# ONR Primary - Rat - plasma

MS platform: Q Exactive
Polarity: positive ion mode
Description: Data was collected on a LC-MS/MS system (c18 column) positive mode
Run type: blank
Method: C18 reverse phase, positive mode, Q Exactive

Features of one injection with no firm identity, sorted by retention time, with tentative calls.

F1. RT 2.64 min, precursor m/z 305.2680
[91.0542,100] [C7H7+] [89.0598,97]
[212.2372,48] [58.0656,34]
[57.0704,33] [C4H9+] [71.0858,28] [C5H11+]
[151.0967,25] [C6H15O4+] [85.1013,21] [C6H13+]
[133.0857,14] [92.0575,12]
[213.2404,12] [95.0855,12] [C7H11+]
[109.1013,11] [C8H13+] [123.1169,10] [C9H15+]
ID: Tentatively 2-[2-(2-undecoxyethoxy)ethoxy]ethanol, CCCCCCCCCCCOCCOCCOCCO or a related isomer (C17H36O4, [M+H]+). Likely class: Organooxygen compounds. Confidence 0.62.
Possible structures for C17H36O4 [M+H]+ (probability): 2-[2-(2-undecoxyethoxy)ethoxy]ethanol, CCCCCCCCCCCOCCOCCOCCO (0.62); none of these (0.38)

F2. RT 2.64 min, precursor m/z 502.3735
[89.0598,100] [133.0860,55]
[121.0647,51] [C8H9O+] [165.0912,33] [C10H13O2+]
[71.0858,32] [C5H11+] [359.2060,32] [C18H31O7+]
[291.2324,25] [85.1014,22] [C6H13+]
[57.0704,20] [C4H9+] [247.2049,16] [C17H27O+]
[485.3463,13] [C27H49O7+ loss of NH3] [177.1121,13]
[209.1174,12] [C12H17O3+] [87.0440,10] [C4H7O2+]
ID: Tentatively CCCCCCCCCc1ccc(OCCOCCOCCOCCOCCOCCO)cc1 or a related isomer (C27H48O7, [M+NH4]+). Likely class: Benzene and substituted derivatives. Confidence 0.51.
Possible structures for C27H48O7 [M+NH4]+ (probability): CCCCCCC(C)(C)c1ccc(OCCOCCOCCOCCOCCOCCO)cc1 (0.21); CCCCCCCCCc1ccc(OCCOCCOCCOCCOCCOCCO)cc1 (0.14); none of these (0.65)

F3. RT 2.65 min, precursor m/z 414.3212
[271.1537,100] [C14H23O5+] [121.0648,99] [C8H9O+]
[89.0597,93] [71.0858,69] [C5H11+]
[167.0553,62] [165.0910,55] [C10H13O2+]
[57.0704,48] [C4H9+] [95.0855,41] [C7H11+]
[81.0700,38] [C6H9+] [133.0860,36]
[85.1013,34] [C6H13+] [109.1013,26] [C8H13+]
[101.0596,25] [C5H9O2+] [149.0457,22]
ID: C23H44NO5+; most likely C23H40O5 as [M+NH4]+. No structure assigned. Confidence 0.84.

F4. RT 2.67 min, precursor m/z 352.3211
[335.2943,100] [C22H39O2+ loss of NH3] [95.0856,88] [C7H11+]
[81.0701,78] [C6H9+] [109.1012,66] [C8H13+]
[67.0546,44] [C5H7+] [121.1012,35] [C9H13+]
[123.1169,33] [C9H15+] [135.1169,32] [C10H15+]
[317.2838,27] [C22H37O+ loss of H2O + NH3] [83.0856,23] [C6H11+]
[69.0702,20] [C5H9+] [57.0704,18] [C4H9+]
[97.1012,17] [C7H13+] [352.3234,17] [precursor]
ID: Tentatively the lipid FA 22:3 (C22H38O2, [M+NH4]+). Confidence 0.53.

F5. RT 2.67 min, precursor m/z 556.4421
[89.0598,100] [C4H9O2+] [133.0859,41] [C6H13O3+]
[57.0704,26] [C4H9+] [71.0858,22] [C5H11+]
[85.1013,17] [C6H13+] [177.1124,12] [C8H17O4+]
[73.0651,7] [C4H9O+] [117.0906,5] [C6H13O2+]
[97.1012,4] [C7H13+] [257.2467,4]
[371.2273,4] [87.0441,4]
[111.1168,3] [229.0016,3]
ID: Likely Octaethylene glycol monododecyl ether, CCCCCCCCCCCCOCCOCCOCCOCCOCCOCCOCCOCCO or a close isomer (C28H58O9, [M+NH4]+). Likely class: Organooxygen compounds. Confidence 0.74.
Possible structures for C28H58O9 [M+NH4]+ (probability): Octaethylene glycol monododecyl ether, CCCCCCCCCCCCOCCOCCOCCOCCOCCOCCOCCOCCO (0.74); none of these (0.26)

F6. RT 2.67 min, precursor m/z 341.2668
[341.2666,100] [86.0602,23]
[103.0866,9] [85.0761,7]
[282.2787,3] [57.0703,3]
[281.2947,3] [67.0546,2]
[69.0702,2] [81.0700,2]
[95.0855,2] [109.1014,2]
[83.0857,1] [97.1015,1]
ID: The ion is C18H38NaO4+. Another ion of the same compound would help confirm this.

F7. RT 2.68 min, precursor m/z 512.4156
[89.0598,100] [C4H9O2+] [133.0858,46] [C6H13O3+]
[71.0858,29] [C5H11+] [57.0704,28] [C4H9+]
[85.1014,13] [C6H13+] [177.1122,8] [C8H17O4+]
[257.2473,7] [C16H33O2+] [73.0650,6] [C4H9O+]
[83.0857,3]
ID: Tentatively Dodecylheptaglycol, CCCCCCCCCCCCOCCOCCOCCOCCOCCOCCOCCO or a related isomer (C26H54O8, [M+NH4]+). Likely class: Organooxygen compounds. Confidence 0.53.
Possible structures for C26H54O8 [M+NH4]+ (probability): Dodecylheptaglycol, CCCCCCCCCCCCOCCOCCOCCOCCOCCOCCOCCO (0.53); none of these (0.47)

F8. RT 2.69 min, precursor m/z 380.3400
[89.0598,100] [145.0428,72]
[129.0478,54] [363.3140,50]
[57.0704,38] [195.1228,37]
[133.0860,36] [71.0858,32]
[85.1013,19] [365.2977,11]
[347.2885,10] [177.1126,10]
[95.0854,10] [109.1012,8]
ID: Neutral losses: NH3 to 363.3140. By mass alone: 109.1012 C8H13+, 95.0854 C7H11+, 89.0598 C4H9O2+, 85.1013 C6H13+, 71.0858 C5H11+, 57.0704 C4H9+. Commonly read as 89.0598 (polyethylene glycol unit), though other structures fit. Formula: undetermined. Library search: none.

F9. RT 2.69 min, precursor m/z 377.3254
[89.0598,100] [57.0704,61] [C4H9+]
[71.0858,60] [C5H11+] [133.0858,46]
[85.1013,43] [C6H13+] [195.1226,40] [C8H19O5+]
[69.0703,11] [C5H9+] [107.0703,8] [C4H11O3+]
[151.0966,8] [C6H15O4+] [95.0857,7] [C7H11+]
[81.0701,6] [C6H9+] [83.0857,6] [C6H11+]
[345.1924,6] [109.1010,6] [C8H13+]
ID: Tentatively 2-[2-[2-(2-tridecoxyethoxy)ethoxy]ethoxy]ethanol, CCCCCCCCCCCCCOCCOCCOCCOCCO or a related isomer (C21H44O5, [M+H]+). Likely class: Organooxygen compounds. Confidence 0.52.
Possible structures for C21H44O5 [M+H]+ (probability): 2-[2-[2-(2-tridecoxyethoxy)ethoxy]ethoxy]ethanol, CCCCCCCCCCCCCOCCOCCOCCOCCO (0.47); none of these (0.53)

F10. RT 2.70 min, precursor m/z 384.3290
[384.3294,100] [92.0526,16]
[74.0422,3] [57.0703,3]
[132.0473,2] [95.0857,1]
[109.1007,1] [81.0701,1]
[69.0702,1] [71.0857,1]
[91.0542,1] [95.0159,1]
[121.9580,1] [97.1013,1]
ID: By mass alone: 109.1007 C8H13+, 95.0857 C7H11+, 81.0701 C6H9+, 69.0702 C5H9+, 57.0703 C4H9+. Ranked ion formulas (unconfirmed): C23H46NOS+ 0.18. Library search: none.

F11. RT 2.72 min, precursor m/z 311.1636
[311.1642,100] [precursor] [161.0962,93] [C11H13O+]
[69.0702,54] [C5H9+] [135.0443,49] [C8H7O2+]
[83.0855,40] [C6H11+] [97.1012,39] [C7H13+]
[95.0856,36] [C7H11+] [109.1014,34] [C8H13+]
[57.0704,30] [C4H9+] [81.0701,28] [C6H9+]
[71.0859,22] [C5H11+] [55.0547,21] [C4H7+]
[123.1169,21] [C9H15+] [270.2794,18]
ID: Tentatively Avobenzone, COc1ccc(C(=O)CC(=O)c2ccc(C(C)(C)C)cc2)cc1 (C20H22O3, [M+H]+). Confidence 0.58.
Possible structures for C20H22O3 [M+H]+ (probability): Avobenzone, COc1ccc(C(=O)CC(=O)c2ccc(C(C)(C)C)cc2)cc1 (0.58); none of these (0.42)

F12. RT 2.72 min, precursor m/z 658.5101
[89.0598,100] [C4H9O2+] [133.0861,33] [C6H13O3+]
[57.0703,24] [C4H9+] [71.0859,17] [C5H11+]
[85.1012,17] [C6H13+] [87.0440,5] [C4H7O2+]
[177.1120,5] [C8H17O4+] [369.3530,5]
[435.9373,4] [73.0651,4] [C4H9O+]
ID: Tentatively C13-Alcohol-10-ethoxylate, CCCCCCCCCCCCCOCCOCCOCCOCCOCCOCCOCCOCCOCCOCCO or a related isomer (C33H68O11, [M+NH4]+). Likely class: Organooxygen compounds. Confidence 0.52.
Possible structures for C33H68O11 [M+NH4]+ (probability): C13-Alcohol-10-ethoxylate, CCCCCCCCCCCCCOCCOCCOCCOCCOCCOCCOCCOCCOCCOCCO (0.38); CC(C)CCCCCCCCCCOCCOCCOCCOCCOCCOCCOCCOCCOCCOCCO (0.04); none of these (0.58)

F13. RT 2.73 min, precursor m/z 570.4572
[89.0598,100] [C4H9O2+] [133.0859,46] [C6H13O3+]
[71.0858,24] [C5H11+] [57.0703,19] [C4H9+]
[85.1014,14] [C6H13+] [177.1122,12] [C8H17O4+]
[371.2284,3] [73.0651,3]
ID: Tentatively CCCCCCCCCCCCCOCCOCCOCCOCCOCCOCCOCCOCCO or a related isomer (C29H60O9, [M+NH4]+). Likely class: Organooxygen compounds. Confidence 0.52.
Possible structures for C29H60O9 [M+NH4]+ (probability): CCCCCCCCCCCCCOCCOCCOCCOCCOCCOCCOCCOCCO (0.41); CC(C)CCCCCCCCCCOCCOCCOCCOCCOCCOCCOCCOCCO (0.10); none of these (0.49)

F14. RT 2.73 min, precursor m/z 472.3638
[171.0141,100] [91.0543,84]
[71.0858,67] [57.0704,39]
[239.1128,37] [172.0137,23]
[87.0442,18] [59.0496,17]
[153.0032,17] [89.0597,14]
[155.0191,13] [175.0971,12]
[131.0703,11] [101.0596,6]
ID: By mass alone: 91.0543 C7H7+, 89.0597 C4H9O2+, 87.0442 C4H7O2+, 71.0858 C5H11+, 59.0496 C3H7O+, 57.0704 C4H9+. Commonly read as 91.0543 (benzyl or tropylium), though other structures fit. Formula: undetermined. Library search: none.

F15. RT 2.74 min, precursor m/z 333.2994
[89.0598,100] [71.0858,31] [C5H11+]
[57.0703,30] [C4H9+] [151.0966,26] [C6H15O4+]
[85.1012,19] [C6H13+] [133.0860,15]
[107.0704,5] [C4H11O3+] [95.0856,3]
ID: Tentatively 2-[2-(2-tridecoxyethoxy)ethoxy]ethanol, CCCCCCCCCCCCCOCCOCCOCCO or a related isomer (C19H40O4, [M+H]+). Likely class: Organooxygen compounds. Confidence 0.65.
Possible structures for C19H40O4 [M+H]+ (probability): 2-[2-(2-tridecoxyethoxy)ethoxy]ethanol, CCCCCCCCCCCCCOCCOCCOCCO (0.65); 2-[2-[2-(11-methyldodecoxy)ethoxy]ethoxy]ethanol, CC(C)CCCCCCCCCCOCCOCCOCCO (0.04); none of these (0.31)

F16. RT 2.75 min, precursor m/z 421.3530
[171.1379,100] [C10H19O2+] [89.0597,45]
[57.0704,30] [C4H9+] [172.1413,20]
[87.0442,16] [C4H7O2+] [133.0859,15]
[71.0859,15] [C5H11+] [85.1013,9] [C6H13+]
[95.0854,4] [C7H11+] [73.0288,4] [C3H5O2+]
[69.0702,4] [C5H9+] [81.0701,4]
[83.0856,3]
ID: C23H49O6+; most likely C23H48O6 as [M+H]+. No structure assigned. Confidence 0.72.
Possible structures for C23H48O6 [M+H]+ (probability): 2-[2-[2-[2-(2-tridecoxyethoxy)ethoxy]ethoxy]ethoxy]ethanol, CCCCCCCCCCCCCOCCOCCOCCOCCOCCO (0.26); none of these (0.74)

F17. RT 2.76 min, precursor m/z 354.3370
[91.0575,100] [97.1013,100] [C7H13+]
[83.0857,84] [C6H11+] [95.0856,83] [C7H11+]
[81.0700,73] [C6H9+] [69.0702,68] [C5H9+]
[57.0704,58] [C4H9+] [111.1168,53] [C8H15+]
[71.0858,48] [C5H11+] [109.1011,42] [C8H13+]
[285.0107,39] [354.3377,35] [precursor]
[95.0158,33] [73.0472,33]
ID: Tentative composition C22H44NO2+. Confidence 0.57.

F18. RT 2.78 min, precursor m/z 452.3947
[89.0598,100] [239.1489,60] [C10H23O6+]
[133.0859,56] [57.0704,16] [C4H9+]
[71.0859,13] [C5H11+] [177.1124,11]
[85.1014,10] [C6H13+] [163.1326,6] [C8H19O3+]
[155.0700,6] [C8H11O3+] [195.1231,5] [C8H19O5+]
[145.1223,5] [C8H17O2+] [59.0496,5] [C3H7O+]
[240.1521,4] [317.1949,4]
ID: Likely CCCCCCCCCCCCCCOCCOCCOCCOCCOCCO or a close isomer (C24H50O6, [M+NH4]+). Likely class: Organooxygen compounds. Confidence 0.74.
Possible structures for C24H50O6 [M+NH4]+ (probability): CCCCCCCCCCCCCCOCCOCCOCCOCCOCCO (0.74); none of these (0.26)

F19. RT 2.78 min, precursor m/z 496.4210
[89.0598,100] [133.0859,50]
[283.1749,26] [C12H27O7+] [71.0858,11] [C5H11+]
[177.1124,11] [57.0704,10] [C4H9+]
[85.1012,6] [C6H13+] [171.0137,6]
ID: Tentatively 3,6,9,12,15,18-Hexaoxadotriacontan-1-ol, CCCCCCCCCCCCCCOCCOCCOCCOCCOCCOCCO or a related isomer (C26H54O7, [M+NH4]+). Likely class: Organooxygen compounds. Confidence 0.58.
Possible structures for C26H54O7 [M+NH4]+ (probability): 3,6,9,12,15,18-Hexaoxadotriacontan-1-ol, CCCCCCCCCCCCCCOCCOCCOCCOCCOCCOCCO (0.58); none of these (0.42)

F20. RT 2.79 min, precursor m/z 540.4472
[89.0598,100] [133.0860,56]
[57.0704,26] [C4H9+] [71.0859,23] [C5H11+]
[85.1013,17] [C6H13+] [177.1124,14]
[327.2034,11] [C14H31O8+] [73.0650,4]
ID: Tentatively CCCCCCCCCCCCCCOCCOCCOCCOCCOCCOCCOCCO or a related isomer (C28H58O8, [M+NH4]+). Likely class: Organooxygen compounds. Confidence 0.62.
Possible structures for C28H58O8 [M+NH4]+ (probability): CCCCCCCCCCCCCCOCCOCCOCCOCCOCCOCCOCCO (0.62); none of these (0.38)

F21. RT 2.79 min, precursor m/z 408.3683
[89.0597,100] [195.1227,76] [C8H19O5+]
[133.0861,42] [57.0703,17] [C4H9+]
[71.0858,9] [C5H11+] [151.0961,8] [C6H15O4+]
[177.1118,8] [107.0700,7] [C4H11O3+]
[81.0698,7] [C6H9+] [268.0630,5]
[394.7770,4] [375.7689,4]
[123.1149,4] [83.0854,4] [C6H11+]
ID: Tentatively 2-[2-[2-(2-tetradecoxyethoxy)ethoxy]ethoxy]ethanol, CCCCCCCCCCCCCCOCCOCCOCCOCCO or a related isomer (C22H46O5, [M+NH4]+). Likely class: Organooxygen compounds. Confidence 0.63.
Possible structures for C22H46O5 [M+NH4]+ (probability): 2-[2-[2-(2-tetradecoxyethoxy)ethoxy]ethoxy]ethanol, CCCCCCCCCCCCCCOCCOCCOCCOCCO (0.63); none of these (0.37)

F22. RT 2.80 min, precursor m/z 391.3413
[89.0598,100] [57.0704,50] [C4H9+]
[71.0859,44] [C5H11+] [85.1013,33] [C6H13+]
[133.0860,33] [195.1229,20] [C8H19O5+]
[149.0228,15] [59.0496,14] [C3H7O+]
[151.0967,8] [C6H15O4+] [107.0702,7] [C4H11O3+]
[83.0857,6] [C6H11+] [87.0442,4]
[69.0700,3]
ID: Tentatively 2-[2-[2-(2-tetradecoxyethoxy)ethoxy]ethoxy]ethanol, CCCCCCCCCCCCCCOCCOCCOCCOCCO or a related isomer (C22H46O5, [M+H]+). Likely class: Organooxygen compounds. Confidence 0.65.
Possible structures for C22H46O5 [M+H]+ (probability): 2-[2-[2-(2-tetradecoxyethoxy)ethoxy]ethoxy]ethanol, CCCCCCCCCCCCCCOCCOCCOCCOCCO (0.65); none of these (0.35)

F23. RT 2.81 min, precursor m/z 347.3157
[89.0598,100] [57.0704,38] [C4H9+]
[71.0858,34] [C5H11+] [151.0967,26] [C6H15O4+]
[85.1013,20] [C6H13+] [133.0858,10]
[107.0706,4] [97.1011,4]
[59.0496,3]
ID: Likely 2-[2-(2-tetradecoxyethoxy)ethoxy]ethanol, CCCCCCCCCCCCCCOCCOCCOCCO or a close isomer (C20H42O4, [M+H]+). Likely class: Organooxygen compounds. Confidence 0.71.
Possible structures for C20H42O4 [M+H]+ (probability): 2-[2-(2-tetradecoxyethoxy)ethoxy]ethanol, CCCCCCCCCCCCCCOCCOCCOCCO (0.71); none of these (0.29)

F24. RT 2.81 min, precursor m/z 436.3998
[87.0442,100] [C4H7O2+] [89.0597,28]
[57.0704,17] [C4H9+] [71.0858,12] [C5H11+]
[85.1012,12] [C6H13+] [95.0855,5] [C7H11+]
[81.0701,4] [C6H9+] [133.0861,4]
[149.0231,4] [223.0645,3]
[205.1524,3]
ID: Tentatively 2-[2-[2-(2-hexadecoxyethoxy)ethoxy]ethoxy]ethanol, CCCCCCCCCCCCCCCCOCCOCCOCCOCCO or a related isomer (C24H50O5, [M+NH4]+). Likely class: Organooxygen compounds. Confidence 0.51.
Possible structures for C24H50O5 [M+NH4]+ (probability): 2-[2-[2-(2-hexadecoxyethoxy)ethoxy]ethoxy]ethanol, CCCCCCCCCCCCCCCCOCCOCCOCCOCCO (0.36); none of these (0.64)

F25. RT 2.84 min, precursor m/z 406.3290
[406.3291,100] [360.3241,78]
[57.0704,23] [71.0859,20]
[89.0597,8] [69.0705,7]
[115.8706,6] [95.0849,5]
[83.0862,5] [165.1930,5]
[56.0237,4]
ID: Neutral losses: CH2O2 to 360.3241. By mass alone: 95.0849 C7H11+, 89.0597 C4H9O2+, 83.0862 C6H11+, 71.0859 C5H11+, 69.0705 C5H9+, 57.0704 C4H9+. Ranked ion formulas (unconfirmed): C20H44N3O5+ 0.26. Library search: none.

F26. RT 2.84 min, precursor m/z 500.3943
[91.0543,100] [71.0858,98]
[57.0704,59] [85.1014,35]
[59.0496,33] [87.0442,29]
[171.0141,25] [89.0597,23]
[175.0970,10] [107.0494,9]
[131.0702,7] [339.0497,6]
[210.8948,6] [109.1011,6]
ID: Ranked ion formulas (unconfirmed): C28H54NO6+ 0.85. Under C28H54NO6+: main product ions: 175.0970 C8H15O4+, 131.0702 C6H11O3+, 109.1011 C8H13+, 107.0494 C7H7O+, 91.0543 C7H7+, 87.0442 C4H7O2+, 85.1014 C6H13+, 71.0858 C5H11+, 59.0496 C3H7O+, 57.0704 C4H9+. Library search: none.

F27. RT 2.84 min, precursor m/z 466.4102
[89.0597,100] [57.0704,52] [C4H9+]
[71.0859,49] [C5H11+] [85.1013,29] [C6H13+]
[59.0496,12] [C3H7O+] [257.2483,8]
[109.1014,8] [C8H13+] [69.0702,8] [C5H9+]
[133.0860,7] [355.3666,7]
[65.0771,5]
ID: C25H56NO6+; most likely C25H52O6 as [M+NH4]+. No structure assigned. Likely class: Organooxygen compounds. Confidence 0.89.
Possible structures for C25H52O6 [M+NH4]+ (probability): CCCCCCCCCCCCOCCOCCOCCOCCOCCOC(C)C (0.48); CCCCCCCCCCCCCCCOCCOCCOCCOCCOCCO (0.11); CCCCCCCCCCCCOCCOCCOCCOCCOCCOCCC (in silico) (0.03); none of these (0.38)

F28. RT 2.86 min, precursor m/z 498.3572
[107.0491,100] [C7H7O+] [171.0141,93]
[163.1118,50] [C11H15O+] [285.1486,42] [C18H21O3+]
[247.1694,41] [C16H23O2+] [219.1745,31] [C15H23O+]
[191.1066,21] [C12H15O2+] [229.0858,18] [C14H13O3+]
[155.0192,14] [57.0704,14] [C4H9+]
[341.2127,12] [C22H29O3+] [239.1130,11]
[153.0034,11] [369.2067,7] [C23H29O4+]
ID: Tentative composition C31H48NO4+. Confidence 0.65.

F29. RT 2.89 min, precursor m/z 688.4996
[227.1281,100] [C12H19O4+] [189.1118,53] [C9H17O4+]
[125.0962,46] [C8H13O+] [97.1013,42] [C7H13+]
[415.2334,34] [C21H35O8+] [397.2214,30]
[483.3683,24] [C28H51O6+] [83.0859,9] [C6H11+]
[67.0546,7] [C5H7+] [171.1013,7] [C9H15O3+]
[153.0912,7] [C9H13O2+] [190.1162,6]
[71.0859,6] [C5H11+] [245.1385,6] [C12H21O5+]
ID: Tentative composition C37H70NO10+.
